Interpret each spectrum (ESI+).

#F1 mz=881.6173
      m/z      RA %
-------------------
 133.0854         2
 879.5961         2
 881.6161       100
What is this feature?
Ion formula probably C44H90NaO15+. This ion alone may not settle the call. Retention 10.1 min.

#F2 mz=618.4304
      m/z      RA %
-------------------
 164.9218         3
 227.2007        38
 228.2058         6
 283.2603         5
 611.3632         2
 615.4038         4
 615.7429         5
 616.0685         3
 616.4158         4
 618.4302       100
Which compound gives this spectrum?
Ranked ion formulas (unconfirmed): C43H56NO2+ (score 0.10, explains 67%). Retention 12.6 min.

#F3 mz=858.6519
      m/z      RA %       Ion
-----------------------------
 133.0845         3
 157.1587         3
 201.1854         3
 227.2009       100 C14H27O2+
 228.2039        14
 271.2274         2
 858.6490        13 C44H92NO14+ precursor
What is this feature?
[M+NH4]+ of C44H88O14; a weak lead is CCCCCCCCCCCC(=O)OCCOCCOCCOCCOCCOCCOCCOCCOCCOCCOCCOCCOCCCCCCCC or something close to it. Retention 10.9 min.
Chance of each structure for C44H88O14 [M+NH4]+: 0.66 CCCCCCCCCCCC(=O)OCCOCCOCCOCCOCCOCCOCCOCCOCCOCCOCCOCCOCCCCCCCC; 0.34 none of these

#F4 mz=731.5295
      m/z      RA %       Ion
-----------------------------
 133.0861         1
 227.2006         3 C14H27O2+
 228.2039         2
 229.2064         1
 731.5292       100 C38H76NaO11+ precursor
Identity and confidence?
[M+Na]+ of C38H76O11; a weak lead is CCCCCCCCCCCC(=O)OCCOCCOCCOCCOCCOCCOCCOCCOCCOCCCCCCCC or something close to it. This ion alone may not settle the call. Retention 11.1 min.

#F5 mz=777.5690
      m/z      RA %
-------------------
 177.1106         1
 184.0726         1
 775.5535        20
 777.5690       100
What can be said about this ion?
Ion formula C40H82NaO12+; adduct and structure open. This ion alone may not settle the call. Retention 11.1 min.

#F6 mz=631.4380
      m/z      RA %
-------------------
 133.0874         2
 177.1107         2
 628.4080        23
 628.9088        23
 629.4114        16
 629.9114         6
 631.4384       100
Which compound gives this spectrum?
Ion formula probably C32H64NaO10+. Retention 9.9 min.

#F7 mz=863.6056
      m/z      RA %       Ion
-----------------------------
 133.0869         4
 227.2010        10 C14H27O2+
 228.2019         8
 863.6057       100 C44H88NaO14+ precursor
Which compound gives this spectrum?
[M+Na]+ of C44H88O14; a weak lead is CCCCCCCCCCCC(=O)OCCOCCOCCOCCOCCOCCOCCOCCOCCOCCOCCOCCOCCCCCCCC or something close to it. This ion alone may not settle the call. Retention 11.0 min.

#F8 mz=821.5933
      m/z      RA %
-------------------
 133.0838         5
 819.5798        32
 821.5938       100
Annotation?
Ion formula probably C42H86NaO13+. This scan alone may not settle the call. Retention 11.1 min.

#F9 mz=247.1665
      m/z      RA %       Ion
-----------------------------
 107.0596        11 C6H7N2+
 124.0872       100 C6H10N3+
 125.0899         7
 148.0867        40 C8H10N3+
 149.0909         3
 165.1132        15 C8H13N4+
 189.1129         5 C10H13N4+
Annotation?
Ion formula probably C12H19N6+. Retention 14.2 min.

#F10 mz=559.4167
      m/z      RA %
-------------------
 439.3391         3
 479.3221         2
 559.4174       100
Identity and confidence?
Ion formula probably C29H60NaO8+. This scan alone may not settle the call. Retention 9.5 min.
Chance of each structure for C29H60O8 [M+Na]+: 0.23 CCCCCCCCCCCCCOCCOCCOCCOCCOCCOCCOCCOCC; 0.09 CCCCCCCCCCCCCCCOCCOCCOCCOCCOCCOCCOCCO; 0.68 none of these

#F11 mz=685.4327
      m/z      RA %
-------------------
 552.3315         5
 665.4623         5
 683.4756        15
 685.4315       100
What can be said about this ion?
Ion formula C42H63NaO4P+; adduct and structure open. This ion alone may not settle the call. Retention 13.4 min.

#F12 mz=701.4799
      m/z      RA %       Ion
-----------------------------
 133.0859         2
 177.1137         2 C8H17O4+
 309.2804         1 C20H37O2+
 310.2807         2
 699.4407         2
 701.4799       100 C36H70NaO11+ precursor
Identity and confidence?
Ion C36H70NaO11+, likely [M+Na]+ of C36H70O11; structure open. Retention 10.0 min.
Chance of each structure for C36H70O11 [M+Na]+: 0.44 CCCCCCCCC=CCCCCCCCC(=O)OCCOCCOCCOCCOCCOCCOCCOCCOCCO; 0.56 none of these

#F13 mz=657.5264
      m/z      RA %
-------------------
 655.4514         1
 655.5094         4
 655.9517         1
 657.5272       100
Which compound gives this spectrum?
Ion formula probably C40H74KO4+. This ion alone may not settle the call. Retention 12.5 min.

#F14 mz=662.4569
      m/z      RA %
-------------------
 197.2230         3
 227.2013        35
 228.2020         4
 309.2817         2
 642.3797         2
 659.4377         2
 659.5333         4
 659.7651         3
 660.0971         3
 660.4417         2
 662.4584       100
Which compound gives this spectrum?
Ranked ion formulas (unconfirmed): C45H60NO3+ (score 0.11, explains 50%). Retention 12.6 min.

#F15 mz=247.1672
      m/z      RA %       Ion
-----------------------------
 107.0602        11 C6H7N2+
 124.0872       100 C6H10N3+
 125.0897         7
 148.0871        35 C8H10N3+
 149.0882         3
 165.1130        14 C8H13N4+
 189.1139         5 C10H13N4+
Identity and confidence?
Ion formula probably C12H19N6+. Retention 14.2 min.

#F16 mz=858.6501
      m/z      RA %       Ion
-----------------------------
 133.0876         4
 201.1828         5 C12H25O2+
 227.2007       100 C14H27O2+
 228.2041        15
 245.2110         4 C14H29O3+
 271.2253         5 C16H31O3+
 359.2744         5 C27H35+
 858.6511        17 C44H92NO14+ precursor
What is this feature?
[M+NH4]+ of C44H88O14; a weak lead is CCCCCCCCCCCC(=O)OCCOCCOCCOCCOCCOCCOCCOCCOCCOCCOCCOCCOCCCCCCCC or something close to it. Retention 11.0 min.
Chance of each structure for C44H88O14 [M+NH4]+: 0.66 CCCCCCCCCCCC(=O)OCCOCCOCCOCCOCCOCCOCCOCCOCCOCCOCCOCCOCCCCCCCC; 0.34 none of these

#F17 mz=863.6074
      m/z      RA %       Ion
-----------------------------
 157.1607         1
 227.2000         8 C14H27O2+
 228.2040         6
 229.2071         1
 859.6470         1
 860.6450         1
 863.6079       100 C44H88NaO14+ precursor
Which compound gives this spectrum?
[M+Na]+ of C44H88O14; a weak lead is CCCCCCCCCCCC(=O)OCCOCCOCCOCCOCCOCCOCCOCCOCCOCCOCCOCCOCCCCCCCC or something close to it. This ion alone may not settle the call. Retention 10.9 min.

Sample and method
Study organism: Homo sapiens
Acquired on: maXis
Preparation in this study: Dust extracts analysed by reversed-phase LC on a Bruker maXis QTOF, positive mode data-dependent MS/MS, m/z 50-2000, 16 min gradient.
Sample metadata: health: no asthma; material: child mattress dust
Data set: Mattress Dust
Tags: asthma
Accession: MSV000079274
